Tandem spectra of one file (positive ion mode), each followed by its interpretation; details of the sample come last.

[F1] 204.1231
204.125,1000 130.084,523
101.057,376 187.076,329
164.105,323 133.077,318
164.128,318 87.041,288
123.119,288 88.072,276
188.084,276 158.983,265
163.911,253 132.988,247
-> Ion formula probably C9H18NO4+. A better scan would help confirm this. Some main peaks are unassigned, so the spectrum may be mixed. RT = 9.1 min

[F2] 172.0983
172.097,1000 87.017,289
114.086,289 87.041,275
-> Ion formula probably C8H14NO3+. A better scan would help confirm this. RT = 8.9 min

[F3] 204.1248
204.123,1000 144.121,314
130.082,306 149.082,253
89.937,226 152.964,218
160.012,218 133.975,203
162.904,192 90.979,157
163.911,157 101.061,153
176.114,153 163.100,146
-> Ion formula probably C9H18NO4+. A better scan would help confirm this. Some main peaks are unassigned, so the spectrum may be mixed. RT = 9.2 min

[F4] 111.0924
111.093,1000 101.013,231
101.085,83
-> Composition C6H11N2+; not identified further. A better scan would help confirm this. RT = 9.1 min

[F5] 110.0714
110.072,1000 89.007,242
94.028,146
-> Composition C5H8N3+; not identified further. A better scan would help confirm this. RT = 8.8 min

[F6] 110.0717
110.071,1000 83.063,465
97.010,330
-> Composition C5H8N3+; not identified further. A better scan would help confirm this. RT = 8.9 min

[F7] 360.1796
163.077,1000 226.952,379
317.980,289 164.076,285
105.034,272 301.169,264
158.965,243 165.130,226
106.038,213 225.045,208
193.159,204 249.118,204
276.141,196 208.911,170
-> Ion formula probably C20H26NO5+. A better scan would help confirm this. RT = 9.2 min

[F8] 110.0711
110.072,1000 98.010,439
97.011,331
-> Ion formula probably C5H8N3+. RT = 8.7 min

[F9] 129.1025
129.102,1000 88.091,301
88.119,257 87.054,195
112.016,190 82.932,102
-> Ion formula probably C6H13N2O+. RT = 8.7 min

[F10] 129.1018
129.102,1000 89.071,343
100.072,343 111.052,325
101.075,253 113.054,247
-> Ion formula probably C6H13N2O+. A better scan would help confirm this. RT = 8.6 min

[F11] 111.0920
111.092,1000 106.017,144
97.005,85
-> Ion formula probably C6H11N2+. A better scan would help confirm this. RT = 9.0 min

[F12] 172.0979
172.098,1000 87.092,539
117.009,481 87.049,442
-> Ion formula probably C8H14NO3+. A better scan would help confirm this. RT = 8.9 min

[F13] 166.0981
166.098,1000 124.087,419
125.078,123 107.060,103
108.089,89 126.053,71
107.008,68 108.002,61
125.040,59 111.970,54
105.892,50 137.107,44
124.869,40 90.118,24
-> Ion formula probably C8H12N3O+. A better scan would help confirm this. RT = 9.2 min

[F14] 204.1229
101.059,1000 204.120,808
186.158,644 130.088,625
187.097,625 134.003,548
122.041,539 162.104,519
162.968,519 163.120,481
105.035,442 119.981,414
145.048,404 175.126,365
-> Losses from the precursor: NH3 to 187.097, C3H9N to 145.048. No formula scored well. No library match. RT = 8.6 min

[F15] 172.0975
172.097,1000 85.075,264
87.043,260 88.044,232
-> Ion formula probably C8H14NO3+. A better scan would help confirm this. RT = 9.0 min

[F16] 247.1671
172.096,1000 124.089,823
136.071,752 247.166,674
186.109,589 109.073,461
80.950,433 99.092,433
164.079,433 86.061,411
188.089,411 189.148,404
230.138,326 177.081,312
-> The ion at 124.089 would be the monomer if this is a proton-bound dimer. Low-mass fragments fit 99.092 C5H11N2+, 86.061 C4H8NO+. No formula scored well. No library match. RT = 9.2 min

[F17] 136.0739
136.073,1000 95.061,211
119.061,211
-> Ion formula probably C6H11NNaO+. A better scan would help confirm this. RT = 8.8 min

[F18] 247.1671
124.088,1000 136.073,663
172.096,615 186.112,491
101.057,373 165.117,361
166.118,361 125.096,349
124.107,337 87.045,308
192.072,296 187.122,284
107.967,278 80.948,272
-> The ion at 124.088 would be the monomer if this is a proton-bound dimer. Low-mass fragments fit 87.045 C4H7O2+. No formula scored well. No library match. RT = 9.1 min

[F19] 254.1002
172.097,1000 [C8H14NO3+ (C2H3NaO2 lost)] 254.101,936 [precursor]
87.044,135 [C4H7O2+] 173.102,118
194.080,82 [C8H13NNaO3+ (C2H4O2 lost)] 134.100,44
170.101,43 217.079,43
175.113,42 77.961,39
101.061,33 117.093,33
124.116,33 163.080,31
-> Tentatively 2-[acetyl(2-acetyloxyethyl)amino]ethyl acetate, CC(=O)OCCN(CCOC(C)=O)C(C)=O (C10H17NO5, [M+Na]+). A better scan would help confirm this. Confidence 0.59. RT = 8.8 min.
Candidates for C10H17NO5 [M+Na]+, with the chance of each: 2-[acetyl(2-acetyloxyethyl)amino]ethyl acetate, CC(=O)OCCN(CCOC(C)=O)C(C)=O (0.59); none of these (0.41)

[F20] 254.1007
172.096,1000 [C8H14NO3+ (C2H3NaO2 lost)] 254.101,844 [precursor]
194.077,177 [C8H13NNaO3+ (C2H4O2 lost)] 87.043,120 [C4H7O2+]
173.099,87 109.100,65
111.119,55 147.115,54
186.115,51 202.128,48
163.076,45 [C10H11O2+ (H6NNaO3 lost)] 208.943,42
141.980,40 158.074,38
-> Ion C10H17NNaO5+, likely [M+Na]+ of C10H17NO5; structure open. Class: Carboxylic acids and derivatives. Confidence 0.86. RT = 8.7 min.
Candidates for C10H17NO5 [M+Na]+, with the chance of each: 2-[acetyl(2-acetyloxyethyl)amino]ethyl acetate, CC(=O)OCCN(CCOC(C)=O)C(C)=O (0.42); (2-acetamido-3-acetyloxybutyl) acetate, CC(=O)NC(COC(C)=O)C(C)OC(C)=O (0.04); CC(=O)OCC(COC(C)=O)N(C)C(C)=O (in silico) (0.03); none of these (0.51)

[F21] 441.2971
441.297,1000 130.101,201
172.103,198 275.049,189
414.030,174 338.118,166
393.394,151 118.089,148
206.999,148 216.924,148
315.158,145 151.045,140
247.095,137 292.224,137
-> Ion formula probably C26H42NaO4+. Another ion of the same compound would help confirm this. Some main peaks are unassigned, so the spectrum may be mixed. RT = 8.9 min

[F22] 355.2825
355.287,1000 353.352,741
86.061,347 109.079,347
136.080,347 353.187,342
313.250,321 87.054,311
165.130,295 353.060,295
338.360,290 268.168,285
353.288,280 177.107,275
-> Low-mass fragments fit 87.054 C3H7N2O+, 86.061 C4H8NO+. No formula scored well. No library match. RT = 8.9 min

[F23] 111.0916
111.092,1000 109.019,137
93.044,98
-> Ion formula probably C6H11N2+. RT = 9.0 min

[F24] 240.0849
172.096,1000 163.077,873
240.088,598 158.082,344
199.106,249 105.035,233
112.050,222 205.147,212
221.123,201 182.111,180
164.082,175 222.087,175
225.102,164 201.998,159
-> Low-mass fragments fit 112.050 C4H6N3O+. Ranked ion formulas (unconfirmed): C11H14NO5+ (38% of fragment height). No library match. RT = 8.8 min

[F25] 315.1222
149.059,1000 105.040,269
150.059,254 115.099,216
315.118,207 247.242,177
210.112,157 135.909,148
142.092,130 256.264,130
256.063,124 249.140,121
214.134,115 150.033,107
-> Ion formula probably C18H19O5+. A better scan would help confirm this. Some main peaks are unassigned, so the spectrum may be mixed. RT = 8.7 min

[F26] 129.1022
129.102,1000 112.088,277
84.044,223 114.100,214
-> Ion formula probably C6H13N2O+. RT = 8.7 min

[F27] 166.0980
166.099,1000 [precursor] 124.088,251 [C6H10N3+ (C2H2O lost)]
125.097,139 126.075,130
119.055,121 125.070,121 [C6H9N2O+ (C2H3N lost)]
151.074,119 148.085,115
149.106,106 149.071,99 [C8H9N2O+ (NH3 lost)]
108.080,81 [C7H10N+ (CH2N2O lost)] 89.961,79
108.056,77 [C5H6N3+ (C3H6O lost)] 150.069,55
-> Ion formula probably C8H12N3O+. Confidence 0.69. RT = 8.7 min

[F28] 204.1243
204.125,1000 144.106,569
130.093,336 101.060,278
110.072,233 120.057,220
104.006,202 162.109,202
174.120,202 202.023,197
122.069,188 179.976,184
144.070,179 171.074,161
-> Ion formula probably C9H18NO4+. A better scan would help confirm this. RT = 9.2 min

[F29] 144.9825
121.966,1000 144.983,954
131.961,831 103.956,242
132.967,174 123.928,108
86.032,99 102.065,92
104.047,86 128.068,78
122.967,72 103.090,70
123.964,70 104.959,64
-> Reads as iron adduct ion (FeC3H7NO2+). Confidence 0.95. RT = 9.1 min

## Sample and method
Organism: Homo sapiens
Instrument: maXis (Bruker Daltonics maXis series)
Preparation in this study: Stool swab extraction in 96-well plates; C18 reversed-phase LC-MS/MS, positive mode, maXis QTOF.
Sample metadata: material: human stool
Project: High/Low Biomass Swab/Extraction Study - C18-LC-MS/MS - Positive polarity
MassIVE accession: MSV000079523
